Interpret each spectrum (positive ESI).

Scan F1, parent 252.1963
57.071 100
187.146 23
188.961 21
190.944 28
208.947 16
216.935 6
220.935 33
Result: Best ion formula, uncertain: C15H26NO2+. Much of the strong signal is not assigned to this ion. It comes off at 16.3 min.

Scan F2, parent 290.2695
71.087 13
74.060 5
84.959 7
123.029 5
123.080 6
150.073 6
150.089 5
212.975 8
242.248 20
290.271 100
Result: Best ion formula, uncertain: C16H36NO3+. It comes off at 16.5 min.

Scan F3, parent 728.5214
57.072 13
71.073 7
86.095 30
146.983 67 <C2H5NaO4P+>
184.074 23
523.472 23
545.453 54
546.454 8
669.445 80 <C35H67NaO8P+ loss of C3H9N>
728.517 100 <C38H76NNaO8P+ precursor>
Result: Likely formula C38H76NO8P ([M+Na]+, ion C38H76NNaO8P+). Likely class: Glycerophospholipids. It comes off at 16.3 min.

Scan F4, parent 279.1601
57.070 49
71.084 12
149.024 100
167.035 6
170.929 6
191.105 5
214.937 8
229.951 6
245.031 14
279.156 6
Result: Tentative formulas, best first: C16H23O4+, score 0.42. It comes off at 16.2 min.

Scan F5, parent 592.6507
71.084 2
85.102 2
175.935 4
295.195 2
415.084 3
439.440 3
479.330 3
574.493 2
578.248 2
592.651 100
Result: No confident match or formula. It comes off at 16.9 min.

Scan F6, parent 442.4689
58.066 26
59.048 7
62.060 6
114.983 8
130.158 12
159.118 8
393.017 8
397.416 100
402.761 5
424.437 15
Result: Unknown. It comes off at 16.7 min.

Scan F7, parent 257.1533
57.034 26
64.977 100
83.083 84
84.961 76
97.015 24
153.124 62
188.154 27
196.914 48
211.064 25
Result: Best ion formula, uncertain: C15H22NaO2+. A better scan would help confirm this. Much of the strong signal is not assigned to this ion. It comes off at 16.2 min.

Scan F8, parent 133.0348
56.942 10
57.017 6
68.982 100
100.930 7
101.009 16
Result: Reads as magnesium adduct ion (MgC3H9O4+). It comes off at 16.4 min.

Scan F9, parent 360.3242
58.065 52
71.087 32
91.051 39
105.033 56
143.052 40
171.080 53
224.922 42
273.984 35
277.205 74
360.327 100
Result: Ion formula C22H43NNaO+; adduct and structure open. Another ion of the same compound would help confirm this. It comes off at 16.9 min.

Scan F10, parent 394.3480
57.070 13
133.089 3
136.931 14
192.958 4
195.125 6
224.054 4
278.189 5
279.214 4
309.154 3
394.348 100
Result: Not annotated. It comes off at 16.8 min.

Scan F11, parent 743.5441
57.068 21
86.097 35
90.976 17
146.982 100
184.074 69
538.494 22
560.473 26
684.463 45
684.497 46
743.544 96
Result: Unassigned. It comes off at 16.7 min.

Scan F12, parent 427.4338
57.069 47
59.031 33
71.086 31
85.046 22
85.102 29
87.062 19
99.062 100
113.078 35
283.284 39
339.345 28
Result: Unassigned. It comes off at 16.6 min.

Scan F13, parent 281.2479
143.103 5
151.112 4 <C10H15O+>
169.123 5 <C10H17O2+>
183.136 4
221.189 4 <C15H25O+ loss of C3H8O>
221.225 3 <C16H29+ loss of C2H4O2>
245.227 5 <C18H29+ loss of 2 H2O>
248.965 6
263.239 10 <C18H31O+ loss of H2O>
281.247 100 <C18H33O2+ precursor>
Result: A weak lead: FA 18:2, C18H32O2, [M+H]+. It comes off at 16.3 min.

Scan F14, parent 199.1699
55.053 12
69.070 100 <C5H9+>
71.049 20 <C4H7O+>
83.084 14
84.961 15
88.953 9
111.115 73
124.940 9
167.017 8
199.167 17 <C12H23O2+ precursor>
Result: Ion formula C12H23O2+; adduct and structure open. A better scan would help confirm this. It comes off at 16.4 min.
Chance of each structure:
- CC(C)C(=O)OCC(C)(C)C(O)C(C)C as [M+H-H2O]+ (0.14)
- (1-hydroxy-2,2,4-trimethylpentan-3-yl) 2-methylpropanoate, CC(C)C(=O)OC(C(C)C)C(C)(C)CO as [M+H-H2O]+ (0.06)
- [(Z)-oct-5-enyl] 2-methylpropanoate, CCC=CCCCCOC(=O)C(C)C as [M+H]+ (0.04)
- none of these (0.76)

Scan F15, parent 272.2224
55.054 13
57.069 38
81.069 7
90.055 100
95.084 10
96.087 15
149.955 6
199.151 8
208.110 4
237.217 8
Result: Tentative formulas, best first: C15H30NO3+, score 0.75. The first would be C15H29NO3 as [M+H]+. Assuming C15H30NO3+: fragments: 90.055 C3H8NO2+, 81.069 C6H9+, 57.069 C4H9+, 55.054 C4H7+. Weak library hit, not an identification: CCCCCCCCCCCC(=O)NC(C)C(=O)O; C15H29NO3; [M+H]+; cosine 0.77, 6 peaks. It comes off at 16.2 min.

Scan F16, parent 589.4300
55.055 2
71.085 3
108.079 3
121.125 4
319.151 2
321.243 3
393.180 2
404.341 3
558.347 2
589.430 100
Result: No confident match or formula. It comes off at 16.2 min.

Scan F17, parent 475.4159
57.070 17 <C4H9+>
85.101 12 <C6H13+>
107.049 100 <C7H7O+>
149.059 62
163.109 9
163.128 6
167.070 8 <C9H11O3+>
175.040 5
217.094 5
403.244 5
Result: Likely formula C31H54O3 ([M+H]+, ion C31H55O3+). Likely class: Fatty Acyls. A better scan would help confirm this. It comes off at 16.5 min.
Chance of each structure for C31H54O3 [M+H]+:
- octadecyl 3-(3-tert-butyl-4-hydroxyphenyl)propanoate, CCCCCCCCCCCCCCCCCCOC(=O)CCc1ccc(O)c(C(C)(C)C)c1 (0.44)
- octadecyl 3-(3-butyl-4-hydroxyphenyl)propanoate, CCCCCCCCCCCCCCCCCCOC(=O)CCc1ccc(O)c(CCCC)c1 (0.04)
- octadecyl 3-(2-tert-butyl-4-hydroxyphenyl)propanoate, CCCCCCCCCCCCCCCCCCOC(=O)CCc1ccc(O)cc1C(C)(C)C (0.03)
- none of these (0.49)

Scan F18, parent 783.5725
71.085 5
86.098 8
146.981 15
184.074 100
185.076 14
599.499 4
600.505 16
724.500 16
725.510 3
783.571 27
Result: Precursor loses C3H9N to 724.500. It comes off at 16.4 min.

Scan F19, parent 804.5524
86.096 16 <C5H12N+>
89.060 8
146.982 29 <C2H5NaO4P+>
184.074 22
599.501 8
621.484 80
622.485 12
745.479 83 <C41H71NaO8P+ loss of C3H9N>
746.480 8
804.549 100 <C44H80NNaO8P+ precursor>
Result: Likely formula C44H80NO8P ([M+Na]+, ion C44H80NNaO8P+). Likely class: Glycerophospholipids. It comes off at 16.8 min.

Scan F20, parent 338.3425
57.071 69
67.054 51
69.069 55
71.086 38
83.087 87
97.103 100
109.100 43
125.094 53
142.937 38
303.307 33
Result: Ion formula C22H44NO+; adduct and structure open. A better scan would help confirm this. Much of the strong signal is not assigned to this ion. It comes off at 16.8 min.

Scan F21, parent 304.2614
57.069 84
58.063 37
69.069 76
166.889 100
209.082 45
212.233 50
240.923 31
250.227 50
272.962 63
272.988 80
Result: Ion formula C18H35NNaO+; adduct and structure open. Another ion of the same compound would help confirm this. It comes off at 16.2 min.

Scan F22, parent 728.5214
86.097 27 <C5H12N+>
146.982 100 <C2H5NaO4P+>
184.073 42
289.293 11
523.473 37
545.456 63
546.460 6
669.446 55 <C35H67NaO8P+ loss of C3H9N>
670.444 14 <C34H66NNaO8P+ loss of C4H10>
728.519 68 <C38H76NNaO8P+ precursor>
Result: Likely formula C38H76NO8P ([M+Na]+, ion C38H76NNaO8P+). Likely class: Glycerophospholipids. It comes off at 16.8 min.

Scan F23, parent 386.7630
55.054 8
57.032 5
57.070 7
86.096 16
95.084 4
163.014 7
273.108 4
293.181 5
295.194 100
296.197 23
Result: No confident match or formula. It comes off at 16.2 min.

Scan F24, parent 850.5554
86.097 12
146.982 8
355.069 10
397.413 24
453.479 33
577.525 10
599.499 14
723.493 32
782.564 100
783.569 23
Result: No confident match or formula. It comes off at 16.8 min.

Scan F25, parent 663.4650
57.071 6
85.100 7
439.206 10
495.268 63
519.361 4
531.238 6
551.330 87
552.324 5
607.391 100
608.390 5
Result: Not annotated. It comes off at 16.6 min.

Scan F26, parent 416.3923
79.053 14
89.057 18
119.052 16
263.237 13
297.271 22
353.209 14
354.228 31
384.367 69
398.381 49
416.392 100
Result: Precursor loses H2O to 398.381, CH4O to 384.367. It comes off at 16.4 min.

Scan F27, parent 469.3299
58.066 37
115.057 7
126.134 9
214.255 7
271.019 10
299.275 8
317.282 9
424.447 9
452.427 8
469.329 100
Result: Unassigned. It comes off at 16.5 min.

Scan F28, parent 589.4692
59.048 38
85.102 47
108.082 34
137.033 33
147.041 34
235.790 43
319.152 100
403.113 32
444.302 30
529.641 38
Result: Unknown. It comes off at 16.7 min.

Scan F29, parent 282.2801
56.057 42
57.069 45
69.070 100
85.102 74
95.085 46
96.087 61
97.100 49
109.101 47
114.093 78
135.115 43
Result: Ion formula C18H36NO+; adduct and structure open. Much of the strong signal is not assigned to this ion. It comes off at 16.2 min.

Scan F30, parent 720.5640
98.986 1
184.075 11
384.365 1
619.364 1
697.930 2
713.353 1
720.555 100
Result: Tentative formulas, best first: C39H78NO10+, score 0.16. It comes off at 16.9 min.

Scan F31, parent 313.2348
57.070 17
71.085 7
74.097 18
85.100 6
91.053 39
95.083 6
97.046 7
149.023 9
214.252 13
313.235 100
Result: Unknown. It comes off at 16.5 min.

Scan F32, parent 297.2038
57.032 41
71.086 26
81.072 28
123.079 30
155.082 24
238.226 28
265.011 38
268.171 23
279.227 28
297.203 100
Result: Unassigned. It comes off at 16.3 min.

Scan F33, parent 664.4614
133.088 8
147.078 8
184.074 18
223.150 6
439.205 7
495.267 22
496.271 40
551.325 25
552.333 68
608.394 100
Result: Best ion formula, uncertain: C42H64O4P+. What was isolated is the M+1 isotope of that ion. It comes off at 16.7 min.

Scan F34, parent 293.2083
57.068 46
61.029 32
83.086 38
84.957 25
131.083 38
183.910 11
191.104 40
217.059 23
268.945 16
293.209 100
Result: Unknown. It comes off at 16.3 min.

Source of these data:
Mass spectrometer: 6545 Q-TOF LC/MS
Study design: Bronchoalveolar lavage fluid from mice with or without induced acute respiratory distress syndrome was analysed by untargeted metabolomics. ARDS mice were treated with engineered extracellular vesicles carrying IL-10 or IL-4, and compared with sham-treated and LPS-only mice and with healthy controls.
This injection: run type: blank
Project: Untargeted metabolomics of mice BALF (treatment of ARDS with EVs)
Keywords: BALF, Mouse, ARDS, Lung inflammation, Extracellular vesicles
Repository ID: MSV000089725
